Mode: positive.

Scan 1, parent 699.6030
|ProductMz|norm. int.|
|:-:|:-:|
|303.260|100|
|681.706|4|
The ion is C47H80NaO2+. A better scan would help confirm this. It comes off at 29.2 min.

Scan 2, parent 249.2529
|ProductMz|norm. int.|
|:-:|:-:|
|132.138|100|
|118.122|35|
By mass alone: 132.138 C7H18NO+, 118.122 C6H16NO+. No confident formula. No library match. It comes off at 29.3 min.

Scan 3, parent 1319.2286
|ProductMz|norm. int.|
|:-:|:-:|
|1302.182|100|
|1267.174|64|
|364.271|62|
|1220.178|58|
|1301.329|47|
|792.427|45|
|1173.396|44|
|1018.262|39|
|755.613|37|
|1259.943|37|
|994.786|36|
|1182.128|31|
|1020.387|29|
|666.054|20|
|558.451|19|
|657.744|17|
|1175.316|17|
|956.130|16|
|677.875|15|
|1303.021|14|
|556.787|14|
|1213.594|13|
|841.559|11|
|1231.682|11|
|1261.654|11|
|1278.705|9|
The ion is C90H160NO4+. Another ion of the same compound would help confirm this. Some main peaks are unassigned, so the spectrum may be mixed. It comes off at 29.4 min.

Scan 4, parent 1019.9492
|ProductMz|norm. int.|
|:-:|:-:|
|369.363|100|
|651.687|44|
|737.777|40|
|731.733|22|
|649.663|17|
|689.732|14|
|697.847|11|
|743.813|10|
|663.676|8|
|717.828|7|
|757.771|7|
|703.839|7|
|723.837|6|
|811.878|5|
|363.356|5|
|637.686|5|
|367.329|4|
Ion formula probably C72H123O2+. A better scan would help confirm this. Some main peaks are unassigned, so the spectrum may be mixed. It comes off at 29.4 min.

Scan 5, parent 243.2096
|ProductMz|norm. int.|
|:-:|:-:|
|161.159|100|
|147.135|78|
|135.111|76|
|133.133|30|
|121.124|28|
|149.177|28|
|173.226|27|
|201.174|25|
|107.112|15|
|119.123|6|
The ion is C18H27+. A better scan would help confirm this. Some main peaks are unassigned, so the spectrum may be mixed. It comes off at 29.4 min.

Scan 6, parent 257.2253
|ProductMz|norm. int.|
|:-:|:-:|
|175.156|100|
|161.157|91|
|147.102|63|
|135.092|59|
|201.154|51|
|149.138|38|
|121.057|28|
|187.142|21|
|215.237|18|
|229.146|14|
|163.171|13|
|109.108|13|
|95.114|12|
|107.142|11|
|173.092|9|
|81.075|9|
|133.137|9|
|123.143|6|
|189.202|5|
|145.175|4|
The ion is C19H29+. A better scan would help confirm this. Some main peaks are unassigned, so the spectrum may be mixed. It comes off at 29.4 min.

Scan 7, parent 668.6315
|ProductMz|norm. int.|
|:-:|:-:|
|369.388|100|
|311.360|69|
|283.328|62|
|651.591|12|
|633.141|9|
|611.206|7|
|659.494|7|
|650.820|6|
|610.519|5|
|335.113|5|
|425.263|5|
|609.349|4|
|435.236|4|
Ion formula probably C45H82NO2+. A better scan would help confirm this. Some main peaks are unassigned, so the spectrum may be mixed. It comes off at 29.5 min.

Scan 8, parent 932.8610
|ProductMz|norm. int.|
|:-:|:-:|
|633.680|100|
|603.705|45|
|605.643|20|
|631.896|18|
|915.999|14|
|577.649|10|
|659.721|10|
Ion formula probably C59H114NO6+. Likely class: Glycerolipids. Confidence 0.81. It comes off at 29.5 min.

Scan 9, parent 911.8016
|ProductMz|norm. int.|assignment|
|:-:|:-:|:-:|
|911.803|100|C57H108NaO6+ (precursor)|
|627.532|14|C39H72NaO4+|
|605.550|13|C39H73O4+|
|607.565|9|C39H75O4+|
|629.547|8||
|655.563|5|C41H76NaO4+|
|599.501|5|C37H68NaO4+|
|633.581|5|C41H77O4+|
|628.536|4||
|577.519|4|C37H69O4+|
|606.554|4||
|608.570|3||
|630.552|3||
|634.585|2||
|656.568|2||
|600.504|1||
|95.085|1|C7H11+|
|265.253|1|C18H33O+|
|578.522|1||
|109.101|1|C8H13+|
|97.101|1|C7H13+|
|267.268|1|C18H35O+|
|123.117|1|C9H15+|
C57H108NaO6+; most likely C57H108O6 as [M+Na]+. No structure assigned. Likely class: Glycerolipids. Confidence 0.87. It comes off at 29.6 min.

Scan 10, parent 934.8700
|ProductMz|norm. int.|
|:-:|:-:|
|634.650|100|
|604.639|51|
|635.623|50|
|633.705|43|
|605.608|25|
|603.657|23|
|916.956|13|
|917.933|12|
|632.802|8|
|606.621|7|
Ion formula probably C59H114NO6+. What was isolated is the M+2 isotope of that ion. Confidence 0.57. It comes off at 29.6 min.

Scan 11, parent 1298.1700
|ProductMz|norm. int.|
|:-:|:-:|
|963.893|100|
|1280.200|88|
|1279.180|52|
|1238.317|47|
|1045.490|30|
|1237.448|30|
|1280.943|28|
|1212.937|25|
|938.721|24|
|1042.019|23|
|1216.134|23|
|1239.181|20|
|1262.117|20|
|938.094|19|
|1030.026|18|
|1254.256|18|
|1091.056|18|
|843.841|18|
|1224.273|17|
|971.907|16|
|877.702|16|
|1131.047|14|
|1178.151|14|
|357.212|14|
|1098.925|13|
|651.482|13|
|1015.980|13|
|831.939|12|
Ion formula probably C90H153O4+. Another ion of the same compound would help confirm this. It comes off at 29.6 min.

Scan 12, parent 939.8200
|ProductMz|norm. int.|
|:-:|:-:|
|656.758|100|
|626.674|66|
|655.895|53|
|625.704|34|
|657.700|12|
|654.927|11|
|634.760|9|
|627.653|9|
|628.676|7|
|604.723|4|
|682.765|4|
Ion formula probably C59H110NaO6+. What was isolated is the M+2 isotope of that ion. It comes off at 29.6 min.

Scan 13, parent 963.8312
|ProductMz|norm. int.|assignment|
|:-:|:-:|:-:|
|623.573|100||
|681.677|85|C44H89O4+|
|683.679|78||
|945.941|43||
|946.905|23||
|624.565|11||
|682.676|11||
|684.659|9||
|945.224|8||
|659.665|8|C43H88NaO2+|
|927.827|8||
|661.701|7||
|601.643|7||
|928.983|6||
|655.542|5||
|625.646|5|C41H85O3+|
Ion formula probably C61H112NaO6+. It comes off at 29.7 min.

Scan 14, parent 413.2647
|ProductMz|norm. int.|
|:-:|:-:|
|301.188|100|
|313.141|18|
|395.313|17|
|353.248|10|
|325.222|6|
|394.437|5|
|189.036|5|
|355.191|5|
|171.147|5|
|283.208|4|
Ion formula probably C24H38NaO4+. A better scan would help confirm this. It comes off at 29.7 min.

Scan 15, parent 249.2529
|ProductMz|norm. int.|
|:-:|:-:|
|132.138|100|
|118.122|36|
By mass alone: 132.138 C7H18NO+, 118.122 C6H16NO+. No confident formula. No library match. It comes off at 29.9 min.

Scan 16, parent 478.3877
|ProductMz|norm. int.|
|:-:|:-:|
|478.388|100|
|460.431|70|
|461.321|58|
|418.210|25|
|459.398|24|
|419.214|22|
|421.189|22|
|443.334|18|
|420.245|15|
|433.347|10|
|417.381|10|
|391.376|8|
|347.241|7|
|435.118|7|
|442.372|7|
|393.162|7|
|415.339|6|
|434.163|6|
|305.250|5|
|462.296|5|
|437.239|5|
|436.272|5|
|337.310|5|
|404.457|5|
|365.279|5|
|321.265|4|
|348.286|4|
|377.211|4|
Ion formula probably C29H52NO4+. A better scan would help confirm this. It comes off at 30.1 min.

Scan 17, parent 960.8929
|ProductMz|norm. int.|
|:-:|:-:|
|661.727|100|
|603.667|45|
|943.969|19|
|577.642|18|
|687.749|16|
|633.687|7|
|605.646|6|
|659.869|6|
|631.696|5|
Ion formula probably C61H118NO6+. It comes off at 30.3 min.

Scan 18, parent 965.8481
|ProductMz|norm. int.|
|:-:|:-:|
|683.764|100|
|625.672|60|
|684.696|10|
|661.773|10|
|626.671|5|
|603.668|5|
The ion is C61H114NaO6+. A better scan would help confirm this. It comes off at 30.4 min.

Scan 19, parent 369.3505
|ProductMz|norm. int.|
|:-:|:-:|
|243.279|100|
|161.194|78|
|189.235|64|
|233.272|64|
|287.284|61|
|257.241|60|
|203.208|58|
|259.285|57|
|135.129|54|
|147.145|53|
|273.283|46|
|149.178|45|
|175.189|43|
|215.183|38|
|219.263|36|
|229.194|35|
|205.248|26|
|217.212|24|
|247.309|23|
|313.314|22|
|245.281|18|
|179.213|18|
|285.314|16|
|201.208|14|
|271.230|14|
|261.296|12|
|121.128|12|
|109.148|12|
Ion formula probably C27H45+. A better scan would help confirm this. Some main peaks are unassigned, so the spectrum may be mixed. It comes off at 30.4 min.

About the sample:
Source: Homo sapiens
MS platform: LTQ Velos ETD
Run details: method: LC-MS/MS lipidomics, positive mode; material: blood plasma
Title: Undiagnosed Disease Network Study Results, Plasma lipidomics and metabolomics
